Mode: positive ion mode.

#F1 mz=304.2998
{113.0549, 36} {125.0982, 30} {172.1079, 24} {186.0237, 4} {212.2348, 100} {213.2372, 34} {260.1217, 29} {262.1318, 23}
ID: Ion formula probably C21H38N+. Some main peaks are unassigned, so the spectrum may be mixed. Observed at 468 s.

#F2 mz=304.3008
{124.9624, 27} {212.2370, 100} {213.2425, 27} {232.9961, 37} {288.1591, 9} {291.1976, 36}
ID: [M]+ of C21H38N; a weak lead is Benzododecinium, CCCCCCCCCCCC[N+](C)(C)Cc1ccccc1 or something close to it. Observed at 469 s.

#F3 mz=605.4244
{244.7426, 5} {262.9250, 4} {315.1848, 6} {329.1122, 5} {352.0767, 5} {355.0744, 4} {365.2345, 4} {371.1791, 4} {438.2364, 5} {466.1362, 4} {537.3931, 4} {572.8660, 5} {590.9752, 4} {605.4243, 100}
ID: Ion formula probably C30H62NaO10+. Another ion of the same compound would help confirm this. Observed at 382 s.

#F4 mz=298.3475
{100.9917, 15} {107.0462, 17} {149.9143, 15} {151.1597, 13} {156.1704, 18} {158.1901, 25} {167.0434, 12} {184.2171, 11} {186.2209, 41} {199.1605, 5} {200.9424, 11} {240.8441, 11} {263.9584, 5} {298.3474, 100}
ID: Ion formula probably C20H44N+. Observed at 351 s.

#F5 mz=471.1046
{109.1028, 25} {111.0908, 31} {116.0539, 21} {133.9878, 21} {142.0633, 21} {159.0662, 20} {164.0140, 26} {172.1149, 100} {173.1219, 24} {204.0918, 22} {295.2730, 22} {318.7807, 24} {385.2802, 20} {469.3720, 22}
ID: Small ions: 109.1028 C8H13+. Tentative formulas, best first: C19H23N2O10S+ (59% of fragment height). Observed at 463 s.

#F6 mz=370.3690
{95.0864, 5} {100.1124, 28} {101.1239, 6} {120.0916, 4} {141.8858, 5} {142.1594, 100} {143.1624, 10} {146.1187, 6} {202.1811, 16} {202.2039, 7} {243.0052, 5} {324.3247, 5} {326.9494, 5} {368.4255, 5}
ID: Ion formula probably C23H48NO2+. A better scan would help confirm this. (p = 0.82). Observed at 366 s.
Annotated peaks: 324.3247 C21H42NO+; 202.1811 C11H24NO2+; 146.1187 C7H16NO2+; 142.1594 C9H20N+; 100.1124 C6H14N+; 95.0864 C7H11+

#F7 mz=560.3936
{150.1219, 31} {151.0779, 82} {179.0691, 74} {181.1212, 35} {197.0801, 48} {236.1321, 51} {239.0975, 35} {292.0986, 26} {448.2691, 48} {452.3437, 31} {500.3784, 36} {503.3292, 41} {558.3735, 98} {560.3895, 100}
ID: Ion formula probably C31H55NNaO6+. A better scan would help confirm this. Observed at 476 s.

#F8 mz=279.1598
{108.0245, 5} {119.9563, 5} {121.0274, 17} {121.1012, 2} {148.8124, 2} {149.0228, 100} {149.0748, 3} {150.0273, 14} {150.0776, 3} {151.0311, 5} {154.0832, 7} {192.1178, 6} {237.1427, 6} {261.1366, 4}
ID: C16H23O4+; most likely C16H22O4 as [M+H]+. No structure assigned. Class: Benzene and substituted derivatives. A better scan would help confirm this. (p = 0.88). Observed at 378 s.
Annotated peaks: 149.0228 C8H5O3+; 121.0274 C7H5O2+
Candidates for C16H22O4 [M+H]+, with the chance of each: Dibutyl phthalate, CCCCOC(=O)c1ccccc1C(=O)OCCCC: 39%; Diisobutyl phthalate, CC(C)COC(=O)c1ccccc1C(=O)OCC(C)C: 7%; not listed: 54%

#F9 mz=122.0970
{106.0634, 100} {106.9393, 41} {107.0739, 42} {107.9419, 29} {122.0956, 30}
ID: C8H12N+; most likely C8H11N as [M+H]+. No structure assigned. Some main peaks are unassigned, so the spectrum may be mixed. Observed at 442 s.

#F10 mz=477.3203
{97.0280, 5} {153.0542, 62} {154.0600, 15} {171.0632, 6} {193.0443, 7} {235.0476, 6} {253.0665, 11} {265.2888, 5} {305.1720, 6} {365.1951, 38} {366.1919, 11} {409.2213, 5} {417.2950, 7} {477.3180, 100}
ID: C26H46NaO6+; most likely C26H46O6 as [M+Na]+. No structure assigned. A better scan would help confirm this. (p = 0.82). Observed at 479 s.
Annotated peaks: 477.3180 precursor; 417.2950 C24H42NaO4+; 365.1951 C18H30NaO6+; 305.1720 C16H26NaO4+; 265.2888 C19H37+; 171.0632 C6H12NaO4+

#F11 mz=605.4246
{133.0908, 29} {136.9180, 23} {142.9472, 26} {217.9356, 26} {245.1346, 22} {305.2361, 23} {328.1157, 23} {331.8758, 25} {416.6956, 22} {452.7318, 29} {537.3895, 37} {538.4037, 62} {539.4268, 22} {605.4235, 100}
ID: Ion formula probably C30H62NaO10+. Another ion of the same compound would help confirm this. Some main peaks are unassigned, so the spectrum may be mixed. Observed at 389 s.

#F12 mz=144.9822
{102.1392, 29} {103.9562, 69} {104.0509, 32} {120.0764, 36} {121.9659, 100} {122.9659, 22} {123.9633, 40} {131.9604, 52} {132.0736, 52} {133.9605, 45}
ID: Likely inorganic or metal-containing ion. A better scan would help confirm this. (p = 0.71). Observed at 459 s.

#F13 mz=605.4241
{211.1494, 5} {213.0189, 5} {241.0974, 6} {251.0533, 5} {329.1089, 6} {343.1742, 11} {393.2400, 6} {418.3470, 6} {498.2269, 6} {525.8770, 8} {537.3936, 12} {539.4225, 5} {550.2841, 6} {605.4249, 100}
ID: Ion formula probably C30H62NaO10+. Another ion of the same compound would help confirm this. Observed at 388 s.

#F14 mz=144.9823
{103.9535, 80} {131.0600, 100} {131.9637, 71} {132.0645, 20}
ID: Ion formula probably C2H7ClO3P+. A better scan would help confirm this. Some main peaks are unassigned, so the spectrum may be mixed. Observed at 442 s.

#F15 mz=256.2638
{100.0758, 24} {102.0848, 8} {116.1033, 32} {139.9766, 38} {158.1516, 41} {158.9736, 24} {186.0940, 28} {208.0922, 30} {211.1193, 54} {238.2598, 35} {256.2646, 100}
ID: Ion formula C16H34NO+; adduct and structure open. A better scan would help confirm this. Some main peaks are unassigned, so the spectrum may be mixed. Observed at 422 s.

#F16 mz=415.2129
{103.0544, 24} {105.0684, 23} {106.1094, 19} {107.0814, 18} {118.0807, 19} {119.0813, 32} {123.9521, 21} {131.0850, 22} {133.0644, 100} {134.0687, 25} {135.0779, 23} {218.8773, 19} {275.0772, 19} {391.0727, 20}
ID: Ion formula probably C24H31O6+. A better scan would help confirm this. Some main peaks are unassigned, so the spectrum may be mixed. Observed at 339 s.

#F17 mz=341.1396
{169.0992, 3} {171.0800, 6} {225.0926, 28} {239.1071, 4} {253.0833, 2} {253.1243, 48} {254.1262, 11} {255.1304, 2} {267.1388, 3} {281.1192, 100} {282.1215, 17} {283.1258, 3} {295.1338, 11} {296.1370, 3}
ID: [M+H]+ of C20H20O5; best candidate, uncertain: Cc1c(CCC(=O)O)c(=O)oc2c(C)c3oc4c(c3cc12)CCCC4. Class: Coumarins and derivatives. (p = 0.67). Observed at 343 s.
Annotated peaks: 295.1338 C19H19O3+; 281.1192 C18H17O3+; 253.1243 C17H17O2+; 225.0926 C15H13O2+; 171.0800 C12H11O+
Candidates for C20H20O5 [M+H]+, with the chance of each: Cc1c(CCC(=O)O)c(=O)oc2c(C)c3oc4c(c3cc12)CCCC4: 67%; not listed: 33%

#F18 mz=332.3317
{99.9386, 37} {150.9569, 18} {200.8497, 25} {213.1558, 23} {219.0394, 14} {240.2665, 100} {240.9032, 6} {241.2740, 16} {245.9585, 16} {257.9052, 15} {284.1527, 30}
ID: [M]+ of C23H42N; a weak lead is Benzyl-dimethyl-tetradecylammonium, CCCCCCCCCCCCCC[N+](C)(C)Cc1ccccc1 or something close to it. Observed at 362 s.

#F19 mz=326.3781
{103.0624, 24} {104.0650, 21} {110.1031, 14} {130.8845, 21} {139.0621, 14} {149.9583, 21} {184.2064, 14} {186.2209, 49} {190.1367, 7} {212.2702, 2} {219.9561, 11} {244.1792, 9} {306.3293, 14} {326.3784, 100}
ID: Likely Didecyl-dimethylammonium, CCCCCCCCCC[N+](C)(C)CCCCCCCCCC or a close isomer (C22H48N, [M]+). Observed at 374 s.

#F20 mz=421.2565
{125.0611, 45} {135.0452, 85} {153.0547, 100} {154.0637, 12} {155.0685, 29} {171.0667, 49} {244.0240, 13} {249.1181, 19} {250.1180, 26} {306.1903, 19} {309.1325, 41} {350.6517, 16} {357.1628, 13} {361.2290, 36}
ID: Ion formula probably C24H37O6+. (p = 0.64). Observed at 430 s.
Annotated peaks: 309.1325 C16H21O6+; 171.0667 C8H11O4+; 153.0547 C8H9O3+; 135.0452 C8H7O2+; 125.0611 C7H9O2+

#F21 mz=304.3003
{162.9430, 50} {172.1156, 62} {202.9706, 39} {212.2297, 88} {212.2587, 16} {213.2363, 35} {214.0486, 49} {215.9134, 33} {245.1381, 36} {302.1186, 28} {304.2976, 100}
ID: Ion formula probably C21H38N+. A better scan would help confirm this. Some main peaks are unassigned, so the spectrum may be mixed. Observed at 452 s.

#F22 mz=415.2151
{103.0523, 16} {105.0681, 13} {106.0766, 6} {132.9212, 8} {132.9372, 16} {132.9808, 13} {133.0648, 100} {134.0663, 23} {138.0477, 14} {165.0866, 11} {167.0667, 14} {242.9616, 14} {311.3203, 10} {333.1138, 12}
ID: Ion formula probably C24H31O6+. A better scan would help confirm this. Some main peaks are unassigned, so the spectrum may be mixed. Observed at 348 s.

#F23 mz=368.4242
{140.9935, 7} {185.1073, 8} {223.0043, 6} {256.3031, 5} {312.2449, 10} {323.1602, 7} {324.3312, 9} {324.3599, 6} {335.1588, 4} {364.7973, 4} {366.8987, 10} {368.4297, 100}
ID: Ion formula probably C25H54N+. Observed at 459 s.

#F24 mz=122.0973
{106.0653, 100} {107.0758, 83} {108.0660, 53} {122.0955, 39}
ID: Ion formula C8H12N+; adduct and structure open. A better scan would help confirm this. Observed at 438 s.

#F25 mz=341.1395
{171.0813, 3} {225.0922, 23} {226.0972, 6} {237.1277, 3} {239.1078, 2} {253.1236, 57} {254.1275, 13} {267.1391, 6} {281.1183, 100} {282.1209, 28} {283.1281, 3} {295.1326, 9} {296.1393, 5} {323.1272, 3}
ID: [M+H]+ of C20H20O5; best candidate, uncertain: Cc1c(CCC(=O)O)c(=O)oc2c(C)c3oc4c(c3cc12)CCCC4. Class: Coumarins and derivatives. (p = 0.66). Observed at 341 s.
Annotated peaks: 295.1326 C19H19O3+; 281.1183 C18H17O3+; 267.1391 C18H19O2+; 253.1236 C17H17O2+; 225.0922 C15H13O2+
Candidates for C20H20O5 [M+H]+, with the chance of each: Cc1c(CCC(=O)O)c(=O)oc2c(C)c3oc4c(c3cc12)CCCC4: 66%; not listed: 34%

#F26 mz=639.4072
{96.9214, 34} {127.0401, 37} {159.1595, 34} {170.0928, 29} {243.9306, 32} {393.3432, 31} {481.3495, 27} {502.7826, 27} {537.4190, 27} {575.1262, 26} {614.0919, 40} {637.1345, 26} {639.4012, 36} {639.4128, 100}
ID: Small ions: 159.1595 C7H19N4+. Observed at 383 s.

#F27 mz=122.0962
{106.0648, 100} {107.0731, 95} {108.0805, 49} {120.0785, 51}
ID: [M+H]+ of C8H11N; best candidate, uncertain: N,N-Dimethylaniline, CN(C)c1ccccc1. Class: Pyridines and derivatives. (p = 0.59). Observed at 460 s.
Annotated peaks: 108.0805 C7H10N+; 106.0648 C7H8N+
Candidates for C8H11N [M+H]+, with the chance of each: N,N-Dimethylaniline, CN(C)c1ccccc1: 59%; 2,4,6-Trimethylpyridine, Cc1cc(C)nc(C)c1: 5%; not listed: 36%

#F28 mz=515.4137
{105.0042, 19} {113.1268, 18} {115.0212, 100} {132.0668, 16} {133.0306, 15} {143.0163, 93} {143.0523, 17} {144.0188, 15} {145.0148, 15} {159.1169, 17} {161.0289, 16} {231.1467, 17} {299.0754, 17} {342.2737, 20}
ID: Ion formula probably C30H59O4S+. (p = 0.68). Observed at 396 s.
Annotated peaks: 161.0289 C6H9O3S+; 159.1169 C12H15+; 143.0523 C7H11OS+; 143.0163 C6H7O2S+; 115.0212 C5H7OS+

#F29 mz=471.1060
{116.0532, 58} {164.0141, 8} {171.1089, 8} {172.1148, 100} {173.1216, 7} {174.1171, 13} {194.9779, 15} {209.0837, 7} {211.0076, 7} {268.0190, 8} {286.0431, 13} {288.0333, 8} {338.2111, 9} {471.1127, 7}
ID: Tentative formulas, best first: C19H23N2O10S+ (81% of fragment height). Observed at 464 s.

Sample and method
MS platform: maXis
This injection: method: Bruker maXis qTOF, positive ESI, C18 reversed phase LC-MS/MS; run type: standard; material: natural product library compound MLS001141389
Title: NIH Natural Products Library
